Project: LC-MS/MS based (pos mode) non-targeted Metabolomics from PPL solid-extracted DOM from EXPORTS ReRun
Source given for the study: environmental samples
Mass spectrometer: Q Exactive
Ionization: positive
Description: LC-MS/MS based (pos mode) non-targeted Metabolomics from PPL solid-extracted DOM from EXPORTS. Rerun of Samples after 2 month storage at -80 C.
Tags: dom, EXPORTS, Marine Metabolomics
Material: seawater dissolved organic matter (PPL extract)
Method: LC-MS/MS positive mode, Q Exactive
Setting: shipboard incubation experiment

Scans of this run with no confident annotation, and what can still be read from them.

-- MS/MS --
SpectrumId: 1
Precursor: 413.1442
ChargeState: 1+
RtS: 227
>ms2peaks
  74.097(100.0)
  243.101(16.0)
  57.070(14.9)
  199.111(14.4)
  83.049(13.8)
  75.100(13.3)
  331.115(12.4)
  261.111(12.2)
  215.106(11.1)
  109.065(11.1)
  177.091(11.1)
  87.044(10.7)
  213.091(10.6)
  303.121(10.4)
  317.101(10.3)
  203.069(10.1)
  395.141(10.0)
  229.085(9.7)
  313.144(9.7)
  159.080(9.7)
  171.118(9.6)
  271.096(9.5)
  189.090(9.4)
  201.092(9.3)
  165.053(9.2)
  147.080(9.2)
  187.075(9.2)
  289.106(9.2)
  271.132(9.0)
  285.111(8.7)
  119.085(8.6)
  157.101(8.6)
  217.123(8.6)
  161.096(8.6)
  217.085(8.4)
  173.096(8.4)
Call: Ion formula C19H25O10+; adduct and structure open. A better scan would help confirm this.

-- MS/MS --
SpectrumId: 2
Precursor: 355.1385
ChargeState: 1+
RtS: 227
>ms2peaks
  114.092(100.0)
  74.097(50.9)
  228.160(40.7)
  337.130(26.6) "C17H21O7+ loss of H2O"
  291.123(23.9) "C16H19O5+ loss of CH2O2 + H2O"
  203.107(21.4) "C13H15O2+ loss of C4H8O6"
  231.102(21.3) "C14H15O3+ loss of C3H8O5"
  173.096(20.3) "C12H13O+ loss of C5H10O7"
  189.091(20.2) "C12H13O2+ loss of C5H10O6"
  175.076(18.9) "C11H11O2+ loss of C6H12O6"
  161.096(18.1) "C11H13O+ loss of C6H10O7"
  273.112(18.1)
  217.087(16.7) "C13H13O3+ loss of C4H10O5"
  159.081(16.5) "C11H11O+ loss of C6H12O7"
  83.050(16.1) "C5H7O+"
  121.065(16.1) "C8H9O+"
  245.118(15.9) "C15H17O3+ loss of C2H6O5"
  227.107(15.7) "C15H15O2+ loss of C2H8O6"
  175.112(15.7) "C12H15O+ loss of C5H8O7"
  143.086(15.4) "C11H11+"
  185.096(15.4) "C13H13O+ loss of C4H10O7"
  187.112(15.1) "C13H15O+ loss of C4H8O7"
  277.107(14.6) "C15H17O5+ loss of C2H6O3"
  119.085(14.6) "C9H11+"
  69.034(14.5) "C4H5O+"
  109.065(14.3) "C7H9O+"
  213.091(14.1) "C14H13O2+ loss of C3H10O6"
  147.081(14.0) "C10H11O+"
  308.900(13.9)
  145.065(13.5) "C10H9O+"
  69.070(13.4) "C5H9+"
  163.075(13.3) "C10H11O2+ loss of C7H12O6"
  161.059(13.2) "C10H9O2+ loss of C7H14O6"
  191.106(13.1) "C12H15O2+ loss of C5H8O6"
  201.091(13.0) "C13H13O2+ loss of C4H10O6"
  171.117(13.0) "C13H15+ loss of C4H8O8"
Call: Likely formula C17H22O8 ([M+H]+, ion C17H23O8+). Confidence 0.89.

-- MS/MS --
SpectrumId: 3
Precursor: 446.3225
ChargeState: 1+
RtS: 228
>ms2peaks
  74.097(100.0) "C4H12N+"
  228.159(50.9) "C12H22NO3+"
  114.092(38.4) "C6H12NO+"
  355.222(8.8)
  57.071(8.6) "C4H9+"
  373.233(7.2)
  222.025(4.2)
Call: Likely formula C22H40N2O6 ([M+NH4]+, ion C22H44N3O6+). A better scan would help confirm this. Confidence 0.88.
Structure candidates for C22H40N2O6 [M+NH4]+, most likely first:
- CC(C)(C)OC(=O)CCCCC(=O)NCCCCCC(=O)NCCCCCC(=O)O (in silico) (0.12)
- something else (0.88)

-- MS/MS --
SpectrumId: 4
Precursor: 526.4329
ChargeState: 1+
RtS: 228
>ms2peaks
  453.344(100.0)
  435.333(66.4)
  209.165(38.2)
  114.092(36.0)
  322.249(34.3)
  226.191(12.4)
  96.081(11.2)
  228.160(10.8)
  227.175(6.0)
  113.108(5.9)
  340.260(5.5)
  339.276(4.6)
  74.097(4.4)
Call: Fragments with one fitting formula: 114.092 C6H12NO+, 113.108 C6H13N2+, 96.081 C6H10N+. No confident formula. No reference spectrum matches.

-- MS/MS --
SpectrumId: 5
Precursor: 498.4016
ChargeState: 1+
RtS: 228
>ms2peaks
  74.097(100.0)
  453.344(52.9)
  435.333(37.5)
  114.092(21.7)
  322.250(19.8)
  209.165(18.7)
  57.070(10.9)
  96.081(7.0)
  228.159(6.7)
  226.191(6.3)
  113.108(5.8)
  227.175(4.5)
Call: Neutral losses: C2H7N to 453.344. Fragments with one fitting formula: 114.092 C6H12NO+, 113.108 C6H13N2+, 96.081 C6H10N+, 74.097 C4H12N+, 57.070 C4H9+. Ranked ion formulas (unconfirmed): C26H52N5O4+ (80% of fragment height). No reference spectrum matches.

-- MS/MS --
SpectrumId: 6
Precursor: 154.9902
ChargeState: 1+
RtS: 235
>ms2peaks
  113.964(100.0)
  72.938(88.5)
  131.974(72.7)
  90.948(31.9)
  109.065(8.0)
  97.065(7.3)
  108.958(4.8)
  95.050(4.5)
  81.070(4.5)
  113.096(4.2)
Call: Reads as inorganic or metal-containing ion. Confidence 0.80.

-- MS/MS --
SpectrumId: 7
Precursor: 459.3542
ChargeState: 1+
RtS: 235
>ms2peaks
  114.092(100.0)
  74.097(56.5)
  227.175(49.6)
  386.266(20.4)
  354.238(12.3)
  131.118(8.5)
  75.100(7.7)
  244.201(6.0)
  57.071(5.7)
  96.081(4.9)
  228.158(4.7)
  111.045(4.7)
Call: Fragments with one fitting formula: 131.118 C6H15N2O+, 114.092 C6H12NO+, 74.097 C4H12N+. No confident formula. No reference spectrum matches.

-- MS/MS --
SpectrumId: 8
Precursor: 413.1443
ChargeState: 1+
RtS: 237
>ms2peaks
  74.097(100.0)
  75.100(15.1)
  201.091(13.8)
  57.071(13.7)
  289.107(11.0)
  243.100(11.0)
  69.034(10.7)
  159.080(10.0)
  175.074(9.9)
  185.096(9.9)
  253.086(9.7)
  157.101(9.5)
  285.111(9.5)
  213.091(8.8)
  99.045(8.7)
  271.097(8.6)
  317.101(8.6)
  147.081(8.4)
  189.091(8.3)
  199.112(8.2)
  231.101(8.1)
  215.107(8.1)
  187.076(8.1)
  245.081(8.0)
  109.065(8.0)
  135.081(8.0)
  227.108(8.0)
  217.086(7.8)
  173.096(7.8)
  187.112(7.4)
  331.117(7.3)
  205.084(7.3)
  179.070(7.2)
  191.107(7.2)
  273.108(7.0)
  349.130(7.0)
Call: Likely formula C19H24O10 ([M+H]+, ion C19H25O10+). Much of the strong signal is not assigned to this ion.
